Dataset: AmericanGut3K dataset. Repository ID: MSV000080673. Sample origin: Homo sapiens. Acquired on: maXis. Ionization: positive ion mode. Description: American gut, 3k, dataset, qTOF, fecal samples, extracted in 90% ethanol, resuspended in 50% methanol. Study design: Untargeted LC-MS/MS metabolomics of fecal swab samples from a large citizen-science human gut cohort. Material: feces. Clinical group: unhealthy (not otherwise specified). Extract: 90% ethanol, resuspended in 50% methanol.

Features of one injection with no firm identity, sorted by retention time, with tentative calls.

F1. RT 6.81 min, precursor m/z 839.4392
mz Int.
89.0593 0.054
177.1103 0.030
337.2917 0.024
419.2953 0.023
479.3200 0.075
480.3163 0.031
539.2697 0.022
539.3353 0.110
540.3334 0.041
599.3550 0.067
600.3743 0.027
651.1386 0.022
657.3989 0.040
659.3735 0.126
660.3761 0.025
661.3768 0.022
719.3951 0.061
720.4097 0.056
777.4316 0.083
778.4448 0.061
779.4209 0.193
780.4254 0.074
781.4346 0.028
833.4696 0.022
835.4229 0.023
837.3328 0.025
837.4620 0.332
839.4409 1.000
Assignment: Best ion formula, uncertain: C41H68NaO16+. This scan alone may not settle the call.

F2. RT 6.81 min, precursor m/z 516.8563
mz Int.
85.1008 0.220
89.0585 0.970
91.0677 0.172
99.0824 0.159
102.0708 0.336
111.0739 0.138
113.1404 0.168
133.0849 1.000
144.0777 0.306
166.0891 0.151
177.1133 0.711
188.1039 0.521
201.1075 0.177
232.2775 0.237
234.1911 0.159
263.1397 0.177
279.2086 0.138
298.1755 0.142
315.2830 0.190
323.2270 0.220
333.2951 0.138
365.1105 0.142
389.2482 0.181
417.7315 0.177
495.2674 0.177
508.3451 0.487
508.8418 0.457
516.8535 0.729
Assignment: Low-mass fragments fit 89.0585 C4H9O2+, 85.1008 C6H13+.

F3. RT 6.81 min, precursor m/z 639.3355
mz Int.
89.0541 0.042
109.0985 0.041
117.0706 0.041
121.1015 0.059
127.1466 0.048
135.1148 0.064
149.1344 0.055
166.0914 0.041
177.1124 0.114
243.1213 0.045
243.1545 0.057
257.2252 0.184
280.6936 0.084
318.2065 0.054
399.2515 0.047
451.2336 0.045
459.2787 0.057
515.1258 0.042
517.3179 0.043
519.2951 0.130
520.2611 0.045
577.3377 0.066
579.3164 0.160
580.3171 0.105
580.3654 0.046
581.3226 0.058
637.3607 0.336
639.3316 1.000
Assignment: Best ion formula, uncertain: C31H52NaO12+. This scan alone may not settle the call.
